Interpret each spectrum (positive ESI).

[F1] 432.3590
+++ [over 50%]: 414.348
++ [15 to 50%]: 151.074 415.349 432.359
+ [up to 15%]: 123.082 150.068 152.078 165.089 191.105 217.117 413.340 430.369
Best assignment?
Neutral losses: H2O to 414.348. Candidate ion formulas, none certain: C24H51NO3P+ (48% of fragment height); C26H46N3O2+ (55% of fragment height). Elutes at 10.4 min.

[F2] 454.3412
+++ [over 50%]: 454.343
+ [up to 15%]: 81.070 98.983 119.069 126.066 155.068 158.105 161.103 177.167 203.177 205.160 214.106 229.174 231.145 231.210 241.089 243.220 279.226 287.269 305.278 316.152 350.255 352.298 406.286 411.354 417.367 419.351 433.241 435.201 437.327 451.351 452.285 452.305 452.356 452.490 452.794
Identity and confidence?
Fragments with one fitting formula: 119.069 C5H11O3+, 81.070 C6H9+. Elutes at 10.4 min.

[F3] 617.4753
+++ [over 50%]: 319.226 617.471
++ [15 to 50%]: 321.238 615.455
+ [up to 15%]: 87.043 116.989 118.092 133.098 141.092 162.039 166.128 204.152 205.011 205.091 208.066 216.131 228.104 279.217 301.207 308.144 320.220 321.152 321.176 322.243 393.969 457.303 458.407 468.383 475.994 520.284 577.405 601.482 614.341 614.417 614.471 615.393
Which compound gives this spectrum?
Likely formula C36H66O6 ([M+Na]+, ion C36H66NaO6+). This scan alone may not settle the call. Elutes at 10.5 min.
Assigned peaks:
617.471 C36H66NaO6+ precursor
321.238 C18H34NaO3+
319.226 C20H31O3+
87.043 C4H7O2+

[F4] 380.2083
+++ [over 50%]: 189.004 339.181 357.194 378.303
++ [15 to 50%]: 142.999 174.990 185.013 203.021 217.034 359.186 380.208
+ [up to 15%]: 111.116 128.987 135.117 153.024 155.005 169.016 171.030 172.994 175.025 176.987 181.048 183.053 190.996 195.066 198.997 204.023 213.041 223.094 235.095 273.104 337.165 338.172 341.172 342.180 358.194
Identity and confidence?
Fragments with one fitting formula: 135.117 C10H15+, 111.116 C8H15+. Elutes at 10.3 min.

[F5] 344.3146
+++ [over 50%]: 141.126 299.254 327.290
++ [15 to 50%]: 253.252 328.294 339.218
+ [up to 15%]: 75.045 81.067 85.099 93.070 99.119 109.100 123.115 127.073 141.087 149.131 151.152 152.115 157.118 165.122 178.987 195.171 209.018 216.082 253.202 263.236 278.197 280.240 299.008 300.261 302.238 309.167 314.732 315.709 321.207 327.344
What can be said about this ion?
Likely formula C20H38O3 ([M+NH4]+, ion C20H42NO3+). Class: Fatty Acyls. Elutes at 10.3 min.
Ranked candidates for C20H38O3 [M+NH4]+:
ethyl 10-oxooctadecanoate, CCCCCCCCC(=O)CCCCCCCCC(=O)OCC: 0.15
something else: 0.85
Assigned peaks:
299.254 C18H35O3+ (loss of C2H7N)
263.236 C18H31O+ (loss of C2H11NO2)
253.252 C17H33O+ (loss of C3H9NO2)
149.131 C11H17+
141.126 C9H17O+
109.100 C8H13+
93.070 C7H9+
75.045 C3H7O2+

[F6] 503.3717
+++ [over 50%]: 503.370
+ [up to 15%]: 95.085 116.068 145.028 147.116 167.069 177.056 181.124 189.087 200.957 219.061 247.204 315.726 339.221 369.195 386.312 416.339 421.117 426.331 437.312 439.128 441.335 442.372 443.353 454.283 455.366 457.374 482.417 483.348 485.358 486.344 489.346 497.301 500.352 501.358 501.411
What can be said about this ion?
Tentative composition C31H51O5+. Elutes at 10.4 min.

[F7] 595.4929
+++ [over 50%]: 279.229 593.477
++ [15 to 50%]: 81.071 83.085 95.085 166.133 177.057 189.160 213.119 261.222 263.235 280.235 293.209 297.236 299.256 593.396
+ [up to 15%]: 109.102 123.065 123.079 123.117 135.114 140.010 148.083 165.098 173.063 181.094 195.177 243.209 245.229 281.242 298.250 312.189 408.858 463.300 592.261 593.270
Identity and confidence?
Ion formula C36H67O6+; adduct and structure open. Elutes at 10.5 min.

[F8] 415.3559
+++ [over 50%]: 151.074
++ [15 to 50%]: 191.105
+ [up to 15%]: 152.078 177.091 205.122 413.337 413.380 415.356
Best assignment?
Tentative composition C28H47O2+. Class: Prenol lipids. Elutes at 10.4 min.
Ranked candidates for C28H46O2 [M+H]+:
CC(C)=CCCC(C)CCCC(C)CCCC1(C)CCc2cc(O)c(C)c(C)c2O1: 0.28
CC(C)=CCCC(C)CCCC(C)CCCC1(C)CCc2c(C)c(O)cc(C)c2O1: 0.13
something else: 0.59
Assigned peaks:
415.356 C28H47O2+ precursor
205.122 C13H17O2+
191.105 C12H15O2+
177.091 C11H13O2+
151.074 C9H11O2+

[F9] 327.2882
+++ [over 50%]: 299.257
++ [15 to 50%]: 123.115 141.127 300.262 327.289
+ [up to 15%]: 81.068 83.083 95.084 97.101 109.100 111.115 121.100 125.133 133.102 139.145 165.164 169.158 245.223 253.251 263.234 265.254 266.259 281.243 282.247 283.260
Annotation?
Tentative composition C20H39O3+. This scan alone may not settle the call. Elutes at 10.4 min.
Assigned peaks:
327.289 C20H39O3+ precursor
299.257 C18H35O3+ (loss of C2H4)
283.260 C18H35O2+ (loss of C2H4O)
253.251 C17H33O+ (loss of C3H6O2)
169.158 C11H21O+
141.127 C9H17O+
123.115 C9H15+
109.100 C8H13+
97.101 C7H13+
95.084 C7H11+
81.068 C6H9+

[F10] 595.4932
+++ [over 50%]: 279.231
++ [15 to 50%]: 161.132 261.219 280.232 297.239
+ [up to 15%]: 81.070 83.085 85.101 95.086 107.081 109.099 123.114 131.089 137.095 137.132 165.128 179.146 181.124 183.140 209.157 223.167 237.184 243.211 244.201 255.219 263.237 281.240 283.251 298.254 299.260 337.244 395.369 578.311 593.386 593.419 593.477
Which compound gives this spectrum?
Likely formula C36H66O6 ([M+H]+, ion C36H67O6+). Elutes at 10.4 min.
Ranked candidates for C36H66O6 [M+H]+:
CCCCCCC(O)CC1OC1CCCCCCCC(=O)OC(CC=CCCCCCCCC(=O)O)CCCCCC: 0.07
something else: 0.93
Assigned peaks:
297.239 C18H33O3+
279.231 C18H31O2+
263.237 C18H31O+
261.219 C18H29O+
237.184 C15H25O2+
223.167 C14H23O2+
161.132 C12H17+
137.132 C10H17+
137.095 C9H13O+
95.086 C7H11+
85.101 C6H13+
83.085 C6H11+
81.070 C6H9+

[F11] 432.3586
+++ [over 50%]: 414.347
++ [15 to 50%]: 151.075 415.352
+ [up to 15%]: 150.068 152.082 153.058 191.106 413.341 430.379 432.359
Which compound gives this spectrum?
Neutral losses: H2O to 414.347. Candidate ion formulas, none certain: C24H51NO3P+ (51% of fragment height); C26H46N3O2+ (54% of fragment height). Elutes at 10.4 min.

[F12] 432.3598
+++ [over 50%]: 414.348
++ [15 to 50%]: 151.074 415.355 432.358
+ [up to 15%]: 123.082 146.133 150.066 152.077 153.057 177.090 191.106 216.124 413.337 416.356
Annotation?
Neutral losses: H2O to 414.348. Candidate ion formulas, none certain: C26H46N3O2+ (65% of fragment height). Elutes at 10.5 min.

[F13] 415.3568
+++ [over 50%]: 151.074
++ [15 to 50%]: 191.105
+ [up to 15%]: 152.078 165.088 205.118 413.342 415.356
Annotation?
Tentative composition C28H47O2+. Class: Prenol lipids. Elutes at 10.5 min.
Ranked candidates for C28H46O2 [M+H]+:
CC(C)=CCCC(C)CCCC(C)CCCC1(C)CCc2cc(O)c(C)c(C)c2O1: 0.28
CC(C)=CCCC(C)CCCC(C)CCCC1(C)CCc2c(C)c(O)cc(C)c2O1: 0.13
something else: 0.59
Assigned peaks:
415.356 C28H47O2+ precursor
191.105 C12H15O2+
151.074 C9H11O2+

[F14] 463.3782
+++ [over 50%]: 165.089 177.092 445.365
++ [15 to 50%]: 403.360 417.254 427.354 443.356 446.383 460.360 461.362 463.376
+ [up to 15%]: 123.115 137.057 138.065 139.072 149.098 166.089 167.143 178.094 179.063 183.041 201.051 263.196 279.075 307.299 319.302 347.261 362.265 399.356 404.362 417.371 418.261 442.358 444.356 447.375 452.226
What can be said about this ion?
Tentative composition C29H51O4+. Elutes at 10.5 min.

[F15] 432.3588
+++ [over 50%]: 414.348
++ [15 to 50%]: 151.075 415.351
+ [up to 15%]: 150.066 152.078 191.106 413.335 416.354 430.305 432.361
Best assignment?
Neutral losses: H2O to 414.348. Candidate ion formulas, none certain: C26H46N3O2+ (69% of fragment height). If right, neutral C26H45N3O2, [M+H]+. Assuming C26H46N3O2+: main product ions: 414.348 C26H44N3O+, 191.106 C12H15O2+, 151.075 C9H11O2+, 150.066 C7H8N3O+. Elutes at 10.4 min.

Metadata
Sample origin: Mus musculus
Instrument: Bruker impact HD (Q-TOF)
Preparation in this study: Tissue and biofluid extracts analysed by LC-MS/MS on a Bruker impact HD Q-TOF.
Sample: treatment: poly(I:C) (maternal immune stimulation); material: feces; time: embryonic day 17.5
Data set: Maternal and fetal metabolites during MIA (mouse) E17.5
